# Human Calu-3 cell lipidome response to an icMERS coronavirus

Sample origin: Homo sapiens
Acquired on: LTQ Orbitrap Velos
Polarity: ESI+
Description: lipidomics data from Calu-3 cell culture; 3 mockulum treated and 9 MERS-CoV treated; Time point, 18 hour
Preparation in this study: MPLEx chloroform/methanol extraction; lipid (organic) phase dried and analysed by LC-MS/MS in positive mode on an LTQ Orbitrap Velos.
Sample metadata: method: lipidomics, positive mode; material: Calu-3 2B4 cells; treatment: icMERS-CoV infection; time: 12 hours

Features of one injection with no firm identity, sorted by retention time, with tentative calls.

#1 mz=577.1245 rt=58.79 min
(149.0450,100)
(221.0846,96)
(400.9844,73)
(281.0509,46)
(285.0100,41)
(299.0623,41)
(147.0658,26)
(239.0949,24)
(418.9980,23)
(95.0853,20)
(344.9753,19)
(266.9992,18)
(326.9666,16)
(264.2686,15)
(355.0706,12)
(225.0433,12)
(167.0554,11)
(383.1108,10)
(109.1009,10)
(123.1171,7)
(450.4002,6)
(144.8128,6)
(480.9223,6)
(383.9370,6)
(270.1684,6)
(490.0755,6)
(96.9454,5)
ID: By mass alone: 123.1171 C9H15+, 109.1009 C8H13+, 95.0853 C7H11+.

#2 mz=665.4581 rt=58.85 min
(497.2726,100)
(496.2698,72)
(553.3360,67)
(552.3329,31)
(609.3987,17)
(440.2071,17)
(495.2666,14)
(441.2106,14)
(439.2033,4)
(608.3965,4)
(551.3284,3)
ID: Tentative composition C42H64O4P+. What was isolated is the M+2 isotope of that ion.

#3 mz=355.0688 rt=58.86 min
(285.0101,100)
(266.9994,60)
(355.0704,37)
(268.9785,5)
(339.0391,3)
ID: Likely siloxane background ion. Estimated probability 0.95.

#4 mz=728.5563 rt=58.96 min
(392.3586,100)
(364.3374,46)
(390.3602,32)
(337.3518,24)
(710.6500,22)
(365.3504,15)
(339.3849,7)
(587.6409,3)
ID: Tentative composition C41H79NO7P+. A better scan would help confirm this.

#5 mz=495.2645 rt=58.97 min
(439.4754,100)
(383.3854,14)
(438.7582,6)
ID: The ion is C30H40O4P+. A better scan would help confirm this. Some main peaks are unassigned, so the spectrum may be mixed.

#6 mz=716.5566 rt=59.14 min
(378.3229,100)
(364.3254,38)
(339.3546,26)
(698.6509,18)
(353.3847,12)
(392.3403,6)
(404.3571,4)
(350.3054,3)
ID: Tentative composition C40H79NO7P+. A better scan would help confirm this.

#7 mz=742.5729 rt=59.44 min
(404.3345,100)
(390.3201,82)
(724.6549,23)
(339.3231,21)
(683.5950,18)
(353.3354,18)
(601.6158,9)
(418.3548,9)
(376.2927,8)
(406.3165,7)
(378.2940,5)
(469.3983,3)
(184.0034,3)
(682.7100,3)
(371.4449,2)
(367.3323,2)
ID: The ion is C42H81NO7P+. A better scan would help confirm this.

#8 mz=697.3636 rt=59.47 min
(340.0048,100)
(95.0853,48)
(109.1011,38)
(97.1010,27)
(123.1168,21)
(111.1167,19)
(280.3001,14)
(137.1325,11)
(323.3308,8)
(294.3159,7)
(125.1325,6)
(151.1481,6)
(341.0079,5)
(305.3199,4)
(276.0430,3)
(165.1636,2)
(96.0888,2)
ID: By mass alone: 123.1168 C9H15+, 111.1167 C8H15+, 109.1011 C8H13+, 97.1010 C7H13+, 95.0853 C7H11+.

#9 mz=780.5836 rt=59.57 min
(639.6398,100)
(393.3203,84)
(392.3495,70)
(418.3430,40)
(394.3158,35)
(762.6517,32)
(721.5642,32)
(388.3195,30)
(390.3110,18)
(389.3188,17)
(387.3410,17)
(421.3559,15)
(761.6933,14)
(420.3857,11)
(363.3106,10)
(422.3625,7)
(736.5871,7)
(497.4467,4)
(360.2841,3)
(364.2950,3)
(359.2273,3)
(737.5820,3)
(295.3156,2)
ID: Tentative composition C45H83NO7P+. A better scan would help confirm this.

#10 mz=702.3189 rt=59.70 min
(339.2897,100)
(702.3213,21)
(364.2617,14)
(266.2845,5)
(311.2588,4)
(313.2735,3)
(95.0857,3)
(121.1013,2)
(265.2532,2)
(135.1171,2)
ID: Formula candidates: C31H54NNaO13P+ (100% of fragment height). If right, neutral C31H54NO13P, [M+Na]+. If C31H54NNaO13P+: fragments: 339.2897 C21H39O3+, 266.2845 C18H36N+.

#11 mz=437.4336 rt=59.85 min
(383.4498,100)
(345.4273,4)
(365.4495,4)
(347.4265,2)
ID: Tentative composition C29H57O2+. This ion alone may not settle the call. Some main peaks are unassigned, so the spectrum may be mixed.

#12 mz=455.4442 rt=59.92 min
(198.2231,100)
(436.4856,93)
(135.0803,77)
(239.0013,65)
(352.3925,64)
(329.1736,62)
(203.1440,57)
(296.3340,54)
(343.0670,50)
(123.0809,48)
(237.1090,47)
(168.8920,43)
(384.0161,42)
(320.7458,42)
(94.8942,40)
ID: Tentative composition C29H59O3+. A better scan would help confirm this.

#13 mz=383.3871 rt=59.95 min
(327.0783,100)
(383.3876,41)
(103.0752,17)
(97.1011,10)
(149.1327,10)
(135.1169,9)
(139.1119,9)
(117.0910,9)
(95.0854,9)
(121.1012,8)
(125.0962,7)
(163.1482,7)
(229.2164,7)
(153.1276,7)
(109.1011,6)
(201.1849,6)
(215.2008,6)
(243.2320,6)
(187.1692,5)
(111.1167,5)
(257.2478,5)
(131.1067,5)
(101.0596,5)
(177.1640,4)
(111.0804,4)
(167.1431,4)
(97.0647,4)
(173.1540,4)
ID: Likely formula C25H50O2 ([M+H]+, ion C25H51O2+).

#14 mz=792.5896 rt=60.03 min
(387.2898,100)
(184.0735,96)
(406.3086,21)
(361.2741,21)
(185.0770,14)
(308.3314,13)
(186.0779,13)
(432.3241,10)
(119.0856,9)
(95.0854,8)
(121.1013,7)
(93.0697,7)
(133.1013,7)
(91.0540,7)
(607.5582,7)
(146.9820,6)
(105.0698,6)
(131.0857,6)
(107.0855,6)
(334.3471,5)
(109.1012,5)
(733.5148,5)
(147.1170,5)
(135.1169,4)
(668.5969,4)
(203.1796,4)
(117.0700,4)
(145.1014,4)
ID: Peaks explained: 432.3241 C23H47NO4P+, 406.3086 C21H45NO4P+, 387.2898 C25H39O3+, 361.2741 C23H37O3+, 308.3314 C21H42N+, 184.0735 C5H15NO4P+. Tentative composition C46H83NO7P+. Estimated probability 0.80.

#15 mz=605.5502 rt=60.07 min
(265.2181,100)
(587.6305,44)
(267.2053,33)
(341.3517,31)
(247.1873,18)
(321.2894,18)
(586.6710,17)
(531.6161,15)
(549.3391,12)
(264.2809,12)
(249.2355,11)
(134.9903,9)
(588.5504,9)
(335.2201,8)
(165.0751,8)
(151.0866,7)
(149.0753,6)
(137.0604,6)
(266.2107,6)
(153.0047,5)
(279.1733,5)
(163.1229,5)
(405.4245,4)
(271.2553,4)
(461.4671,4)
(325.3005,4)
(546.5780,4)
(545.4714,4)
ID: The ion is C39H73O4+. A better scan would help confirm this.
